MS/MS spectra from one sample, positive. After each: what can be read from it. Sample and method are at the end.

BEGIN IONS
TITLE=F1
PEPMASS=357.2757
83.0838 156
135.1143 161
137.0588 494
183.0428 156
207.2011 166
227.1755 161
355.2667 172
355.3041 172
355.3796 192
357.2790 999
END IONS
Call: Composition C24H37O2+; not identified further. May be an in-source fragment. Some main peaks are unassigned, so the spectrum may be mixed. Observed at 11.9 min.

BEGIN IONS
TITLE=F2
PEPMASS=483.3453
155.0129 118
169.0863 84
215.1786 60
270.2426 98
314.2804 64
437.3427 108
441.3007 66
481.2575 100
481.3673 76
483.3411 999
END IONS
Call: Best ion formula, uncertain: C31H47O4+. Observed at 11.9 min.

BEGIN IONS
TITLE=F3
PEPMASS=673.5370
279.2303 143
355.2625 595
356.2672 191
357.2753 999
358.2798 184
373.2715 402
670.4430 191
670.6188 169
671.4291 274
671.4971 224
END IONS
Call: Likely CCCCCCCCC=CCCCCCCCC(=O)OC1CCC2(C)C(C1)CC(O)C1C2CC(O)C2(C)C(C(C)CCC(=O)O)CCC12 or a close isomer (C42H72O6, [M+H]+). Observed at 11.9 min.

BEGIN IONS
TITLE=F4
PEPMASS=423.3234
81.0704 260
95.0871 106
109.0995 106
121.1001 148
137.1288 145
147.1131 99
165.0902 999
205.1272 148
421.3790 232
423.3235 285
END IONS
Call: Best ion formula, uncertain: C29H43O2+. Likely class: Prenol lipids. Observed at 12.0 min.
Structure candidates, most likely first: 0.18 CC(C)=CCCC(C)=CC=CC(C)=CCCC1(C)CCc2c(C)c(O)c(C)c(C)c2O1 as [M+H]+; 0.04 Vatiquinone, CC(C)=CCCC(C)=CCCC(C)=CCCC(C)(O)CCC1=C(C)C(=O)C(C)=C(C)C1=O as [M+H-H2O]+; 0.78 something else
Annotated peaks: m/z 423.3235 C29H43O2+ (precursor); m/z 165.0902 C10H13O2+; m/z 121.1001 C9H13+; m/z 81.0704 C6H9+

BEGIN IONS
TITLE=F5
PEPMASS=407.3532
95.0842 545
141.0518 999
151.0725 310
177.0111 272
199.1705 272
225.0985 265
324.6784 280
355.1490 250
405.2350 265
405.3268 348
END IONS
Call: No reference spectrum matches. No confident formula. Observed at 12.0 min.

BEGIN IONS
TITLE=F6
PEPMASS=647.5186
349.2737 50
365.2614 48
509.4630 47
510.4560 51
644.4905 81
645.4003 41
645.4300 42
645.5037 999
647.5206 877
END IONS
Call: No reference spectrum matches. Ranked ion formulas (unconfirmed): C35H71N2O8+ 0.11. Observed at 12.0 min.

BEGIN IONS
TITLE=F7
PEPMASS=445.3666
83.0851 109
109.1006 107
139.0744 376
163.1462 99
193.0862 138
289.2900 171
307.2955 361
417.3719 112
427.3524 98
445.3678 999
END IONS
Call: C29H49O3+; most likely C29H48O3 as [M+H]+. No structure assigned. Observed at 12.1 min.

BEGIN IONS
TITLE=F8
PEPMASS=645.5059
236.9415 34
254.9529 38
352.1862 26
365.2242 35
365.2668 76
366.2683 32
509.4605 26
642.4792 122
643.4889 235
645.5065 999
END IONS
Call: Best ion formula, uncertain: C40H69O6+. Observed at 12.1 min.

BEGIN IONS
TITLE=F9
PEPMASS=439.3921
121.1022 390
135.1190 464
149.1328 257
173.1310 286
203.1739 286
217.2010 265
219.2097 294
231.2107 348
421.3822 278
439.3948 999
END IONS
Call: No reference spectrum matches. No confident formula. Precursor loses H2O to 421.3822. By mass alone: 173.1310 C13H17+. Observed at 12.1 min.

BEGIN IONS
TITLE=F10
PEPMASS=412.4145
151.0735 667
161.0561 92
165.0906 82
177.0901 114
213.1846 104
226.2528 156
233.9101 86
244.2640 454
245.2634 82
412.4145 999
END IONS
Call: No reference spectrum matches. No confident formula. Observed at 12.1 min.

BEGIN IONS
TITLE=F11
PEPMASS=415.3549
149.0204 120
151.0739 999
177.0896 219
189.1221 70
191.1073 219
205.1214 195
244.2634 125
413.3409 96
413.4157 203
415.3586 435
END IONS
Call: Best ion formula, uncertain: C28H47O2+. Likely class: Prenol lipids. Observed at 12.1 min.
Structure candidates for C28H46O2 [M+H]+, most likely first: 0.14 CC(=CCCC(C)CCCC1(C)CCc2cc(O)c(C)c(C)c2O1)CCCC(C)C; 0.13 CC(C)=CCCC(C)CCCC(C)CCCC1(C)CCc2cc(O)c(C)c(C)c2O1; 0.13 CC(=CCCC(C)CCCC1(C)CCc2c(C)c(O)cc(C)c2O1)CCCC(C)C; 0.10 CC(=CCCC1(C)CCc2cc(O)c(C)c(C)c2O1)CCCC(C)CCCC(C)C; 0.10 CC(C)=CCCC(C)CCCC(C)CCCC1(C)CCc2c(C)c(O)cc(C)c2O1; 0.40 something else
Annotated peaks: m/z 415.3586 C28H47O2+ (precursor); m/z 205.1214 C13H17O2+; m/z 177.0896 C11H13O2+; m/z 151.0739 C9H11O2+

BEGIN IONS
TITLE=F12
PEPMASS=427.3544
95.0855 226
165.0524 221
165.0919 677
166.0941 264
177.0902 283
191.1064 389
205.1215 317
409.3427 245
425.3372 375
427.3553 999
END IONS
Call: Best ion formula, uncertain: C29H47O2+. Observed at 12.2 min.

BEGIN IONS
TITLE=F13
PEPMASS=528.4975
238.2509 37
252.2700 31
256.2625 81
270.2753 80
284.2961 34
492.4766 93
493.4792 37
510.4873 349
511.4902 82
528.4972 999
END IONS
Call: C32H66NO4+; most likely C32H65NO4 as [M+H]+. No structure assigned. This scan alone may not settle the call. Observed at 12.2 min.
Annotated peaks: m/z 528.4972 C32H66NO4+ (precursor); m/z 510.4873 C32H64NO3+ loss of H2O; m/z 492.4766 C32H62NO2+ loss of 2 H2O; m/z 256.2625 C16H34NO+; m/z 238.2509 C16H32N+

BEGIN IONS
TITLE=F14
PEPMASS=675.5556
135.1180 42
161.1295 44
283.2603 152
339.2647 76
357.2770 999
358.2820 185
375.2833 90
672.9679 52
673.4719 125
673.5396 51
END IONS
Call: C42H75O6+; most likely C42H74O6 as [M+H]+. No structure assigned. Likely class: Steroids and steroid derivatives. This scan alone may not settle the call. Observed at 12.3 min.
Structure candidates for C42H74O6 [M+H]+, most likely first: 0.07 CCCCCCC(O)CCCCCCCCCCC(=O)OC1CCC2(C)C(CCC3C2CC(O)C2(C)C(C(C)CCC(=O)O)CCC32)C1 (in silico); 0.05 CCCCCCC(O)CCCCCCCCCCC(=O)OC1CCC2(C)C(C1)CC(O)C1C2CCC2(C)C(C(C)CCC(=O)O)CCC12 (in silico); 0.88 something else
Annotated peaks: m/z 357.2770 C24H37O2+; m/z 339.2647 C24H35O+; m/z 283.2603 C18H35O2+

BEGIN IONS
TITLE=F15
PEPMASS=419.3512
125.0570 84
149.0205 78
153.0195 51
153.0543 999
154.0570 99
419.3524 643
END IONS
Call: Best ion formula, uncertain: C27H47O3+. This scan alone may not settle the call. Observed at 12.3 min.
Annotated peaks: m/z 419.3524 C27H47O3+ (precursor); m/z 153.0543 C8H9O3+

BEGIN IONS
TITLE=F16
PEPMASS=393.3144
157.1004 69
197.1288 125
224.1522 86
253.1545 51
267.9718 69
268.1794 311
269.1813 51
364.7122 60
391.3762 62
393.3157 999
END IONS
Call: Best ion formula, uncertain: C28H41O+. This scan alone may not settle the call. Observed at 12.3 min.

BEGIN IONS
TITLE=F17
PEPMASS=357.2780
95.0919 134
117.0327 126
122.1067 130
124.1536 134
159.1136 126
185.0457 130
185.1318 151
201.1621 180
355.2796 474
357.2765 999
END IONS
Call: Best ion formula, uncertain: C24H37O2+. May be an in-source fragment. Observed at 12.3 min.

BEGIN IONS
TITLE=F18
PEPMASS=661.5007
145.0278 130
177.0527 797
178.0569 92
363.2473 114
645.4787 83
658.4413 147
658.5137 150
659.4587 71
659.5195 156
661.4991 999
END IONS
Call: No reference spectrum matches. No confident formula. Observed at 12.3 min.

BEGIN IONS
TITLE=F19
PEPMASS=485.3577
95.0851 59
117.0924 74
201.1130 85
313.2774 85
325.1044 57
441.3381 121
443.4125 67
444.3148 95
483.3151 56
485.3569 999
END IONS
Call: Composition C29H50NaO4+; not identified further. Another ion of the same compound would help confirm this. Observed at 12.4 min.

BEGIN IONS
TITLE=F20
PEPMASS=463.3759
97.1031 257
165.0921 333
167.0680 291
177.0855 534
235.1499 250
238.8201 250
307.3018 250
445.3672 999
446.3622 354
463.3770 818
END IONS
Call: Best ion formula, uncertain: C29H51O4+. Observed at 12.4 min.

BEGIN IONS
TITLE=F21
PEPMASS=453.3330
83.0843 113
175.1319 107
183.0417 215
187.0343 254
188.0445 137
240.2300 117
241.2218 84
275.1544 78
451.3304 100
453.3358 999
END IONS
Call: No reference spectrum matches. No confident formula. By mass alone: 83.0843 C6H11+. Observed at 12.4 min.

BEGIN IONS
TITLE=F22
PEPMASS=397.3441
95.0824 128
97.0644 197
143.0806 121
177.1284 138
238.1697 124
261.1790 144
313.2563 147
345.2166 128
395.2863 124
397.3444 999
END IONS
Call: Best ion formula, uncertain: C28H45O+. Observed at 12.4 min.

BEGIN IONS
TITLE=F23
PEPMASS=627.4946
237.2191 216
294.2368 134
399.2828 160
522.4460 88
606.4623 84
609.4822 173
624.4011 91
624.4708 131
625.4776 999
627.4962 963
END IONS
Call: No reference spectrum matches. No confident formula. Precursor loses H2O to 609.4822. Observed at 12.5 min.

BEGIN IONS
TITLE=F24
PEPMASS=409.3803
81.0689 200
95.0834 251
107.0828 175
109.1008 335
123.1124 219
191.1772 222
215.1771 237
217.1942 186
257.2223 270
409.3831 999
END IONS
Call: Best ion formula, uncertain: C30H49+. Some main peaks are unassigned, so the spectrum may be mixed. Observed at 12.5 min.

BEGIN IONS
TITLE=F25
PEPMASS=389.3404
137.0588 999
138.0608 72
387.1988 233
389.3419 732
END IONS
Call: Best ion formula, uncertain: C26H45O2+. Observed at 12.6 min.
Structure candidates for C26H44O2 [M+H]+, most likely first: 0.14 1-(4-octadecoxyphenyl)ethanone, CCCCCCCCCCCCCCCCCCOc1ccc(C(C)=O)cc1; 0.09 octadecyl 4-methylbenzoate, CCCCCCCCCCCCCCCCCCOC(=O)c1ccc(C)cc1; 0.08 octadecyl 2-methylbenzoate, CCCCCCCCCCCCCCCCCCOC(=O)c1ccccc1C; 0.06 octadecyl 3-methylbenzoate, CCCCCCCCCCCCCCCCCCOC(=O)c1cccc(C)c1; 0.63 something else
Annotated peaks: m/z 389.3419 C26H45O2+ (precursor); m/z 137.0588 C8H9O2+

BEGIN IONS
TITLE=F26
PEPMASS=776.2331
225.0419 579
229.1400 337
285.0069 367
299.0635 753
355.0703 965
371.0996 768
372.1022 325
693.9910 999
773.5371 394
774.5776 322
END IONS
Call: Likely siloxane background ion. This scan alone may not settle the call. Observed at 12.6 min.

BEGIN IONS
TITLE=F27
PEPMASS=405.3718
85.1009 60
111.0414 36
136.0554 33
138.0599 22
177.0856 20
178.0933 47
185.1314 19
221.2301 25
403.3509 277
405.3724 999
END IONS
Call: Best ion formula, uncertain: C27H49O2+. Observed at 12.6 min.

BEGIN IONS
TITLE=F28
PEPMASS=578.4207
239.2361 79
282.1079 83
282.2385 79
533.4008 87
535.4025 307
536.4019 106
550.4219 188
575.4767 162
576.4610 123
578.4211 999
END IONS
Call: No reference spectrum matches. No confident formula. Precursor loses CH3NO to 533.4008. Observed at 12.7 min.

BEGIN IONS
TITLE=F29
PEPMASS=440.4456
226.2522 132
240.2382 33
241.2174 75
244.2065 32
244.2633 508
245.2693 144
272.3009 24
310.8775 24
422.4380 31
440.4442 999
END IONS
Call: Best ion formula, uncertain: C28H58NO2+. This scan alone may not settle the call. Observed at 12.9 min.
Annotated peaks: m/z 440.4442 C28H58NO2+ (precursor); m/z 244.2633 C15H34NO+ loss of C13H24O; m/z 226.2522 C15H32N+

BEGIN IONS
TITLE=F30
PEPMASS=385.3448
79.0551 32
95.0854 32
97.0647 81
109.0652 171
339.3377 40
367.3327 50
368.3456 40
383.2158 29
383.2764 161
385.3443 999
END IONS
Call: Best ion formula, uncertain: C27H45O+. Observed at 12.9 min.

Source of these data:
Organism or sample type: Mus musculus
Instrument: maXis
Study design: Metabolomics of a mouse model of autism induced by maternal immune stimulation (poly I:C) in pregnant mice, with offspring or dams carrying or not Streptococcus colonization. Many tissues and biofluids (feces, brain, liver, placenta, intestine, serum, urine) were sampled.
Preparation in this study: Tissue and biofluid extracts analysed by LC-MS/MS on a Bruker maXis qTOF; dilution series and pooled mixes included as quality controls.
Run details: material: feces
Dataset: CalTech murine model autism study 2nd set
